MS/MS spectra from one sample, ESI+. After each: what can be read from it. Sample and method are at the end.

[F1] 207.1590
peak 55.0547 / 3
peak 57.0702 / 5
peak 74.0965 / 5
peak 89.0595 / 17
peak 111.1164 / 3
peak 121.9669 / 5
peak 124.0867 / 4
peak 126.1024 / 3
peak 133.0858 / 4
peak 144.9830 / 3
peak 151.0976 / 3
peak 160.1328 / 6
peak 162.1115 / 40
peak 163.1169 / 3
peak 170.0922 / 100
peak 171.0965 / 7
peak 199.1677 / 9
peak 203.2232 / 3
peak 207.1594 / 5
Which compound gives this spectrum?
Fragments with one fitting formula: 89.0595 C4H9O2+, 74.0965 C4H12N+. Possible markers: 89.0595 (polyethylene glycol unit). RT = 10.9 min

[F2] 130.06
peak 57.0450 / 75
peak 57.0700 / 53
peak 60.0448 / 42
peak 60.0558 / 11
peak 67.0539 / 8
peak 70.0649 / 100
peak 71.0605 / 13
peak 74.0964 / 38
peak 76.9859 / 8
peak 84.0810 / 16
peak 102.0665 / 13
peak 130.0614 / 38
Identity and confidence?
Fragments with one fitting formula: 102.0665 C3H8N3O+, 71.0605 C3H7N2+, 60.0448 C2H6NO+, 57.0450 C2H5N2+. RT = 10.9 min

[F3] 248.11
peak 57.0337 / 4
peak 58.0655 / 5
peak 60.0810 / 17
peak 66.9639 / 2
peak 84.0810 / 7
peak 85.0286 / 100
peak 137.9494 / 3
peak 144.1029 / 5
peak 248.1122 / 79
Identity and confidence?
Fragments with one fitting formula: 84.0810 C5H10N+, 60.0810 C3H10N+, 58.0655 C3H8N+. RT = 10.9 min

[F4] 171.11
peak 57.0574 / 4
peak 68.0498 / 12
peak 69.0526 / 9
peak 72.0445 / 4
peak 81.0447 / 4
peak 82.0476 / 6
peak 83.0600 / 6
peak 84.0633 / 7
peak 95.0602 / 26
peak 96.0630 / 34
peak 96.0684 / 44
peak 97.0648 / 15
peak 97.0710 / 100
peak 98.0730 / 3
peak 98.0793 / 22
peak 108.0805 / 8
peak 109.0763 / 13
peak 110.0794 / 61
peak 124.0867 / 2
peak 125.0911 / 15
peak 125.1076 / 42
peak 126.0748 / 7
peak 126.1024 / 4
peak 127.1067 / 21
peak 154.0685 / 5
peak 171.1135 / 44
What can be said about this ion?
Fragments with one fitting formula: 95.0602 C5H7N2+. RT = 10.9 min

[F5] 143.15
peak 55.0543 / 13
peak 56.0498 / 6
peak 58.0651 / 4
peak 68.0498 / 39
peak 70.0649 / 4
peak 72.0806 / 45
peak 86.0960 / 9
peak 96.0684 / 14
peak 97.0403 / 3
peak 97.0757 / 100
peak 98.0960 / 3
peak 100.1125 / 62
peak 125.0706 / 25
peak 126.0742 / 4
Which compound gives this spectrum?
Unassigned. RT = 10.9 min

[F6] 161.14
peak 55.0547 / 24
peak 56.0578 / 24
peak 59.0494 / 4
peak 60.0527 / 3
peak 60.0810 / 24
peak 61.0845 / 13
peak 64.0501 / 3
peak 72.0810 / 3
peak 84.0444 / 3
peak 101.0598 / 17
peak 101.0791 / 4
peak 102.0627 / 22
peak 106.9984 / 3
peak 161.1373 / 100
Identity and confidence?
Fragments with one fitting formula: 72.0810 C4H10N+, 60.0810 C3H10N+. RT = 10.9 min

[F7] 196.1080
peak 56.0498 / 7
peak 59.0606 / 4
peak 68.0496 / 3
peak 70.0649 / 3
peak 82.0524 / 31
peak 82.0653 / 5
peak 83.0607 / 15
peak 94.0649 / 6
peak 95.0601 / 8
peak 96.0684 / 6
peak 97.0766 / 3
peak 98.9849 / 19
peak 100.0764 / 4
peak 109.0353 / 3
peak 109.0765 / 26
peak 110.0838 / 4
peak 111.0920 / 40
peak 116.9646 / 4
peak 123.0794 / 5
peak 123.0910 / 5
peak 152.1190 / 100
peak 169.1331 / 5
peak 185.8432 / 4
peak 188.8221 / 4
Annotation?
Fragments with one fitting formula: 111.0920 C6H11N2+, 109.0765 C6H9N2+, 95.0601 C5H7N2+, 94.0649 C6H8N+, 83.0607 C4H7N2+, 82.0653 C5H8N+, 56.0498 C3H6N+. RT = 10.9 min

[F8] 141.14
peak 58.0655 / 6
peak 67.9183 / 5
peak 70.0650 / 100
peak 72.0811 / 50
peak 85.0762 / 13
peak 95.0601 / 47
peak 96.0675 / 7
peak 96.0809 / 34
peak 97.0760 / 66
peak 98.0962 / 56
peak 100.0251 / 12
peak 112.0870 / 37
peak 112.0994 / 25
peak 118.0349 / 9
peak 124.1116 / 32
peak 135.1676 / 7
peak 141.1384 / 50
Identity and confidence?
Fragments with one fitting formula: 98.0962 C6H12N+, 97.0760 C5H9N2+, 96.0809 C6H10N+, 85.0762 C4H9N2+, 72.0811 C4H10N+, 70.0650 C4H8N+, 58.0655 C3H8N+. Possible markers: 70.0650 (proline immonium). RT = 10.9 min

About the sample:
Source: Homo sapiens
Instrument: Q Exactive
Clinical group: resistant hypertension patients
Extract: chloroform/methanol/water (1:3:1)
Method: pHILIC, Q Exactive, positive mode MS/MS
Material: urine
Smoking: NonSmoker
Title: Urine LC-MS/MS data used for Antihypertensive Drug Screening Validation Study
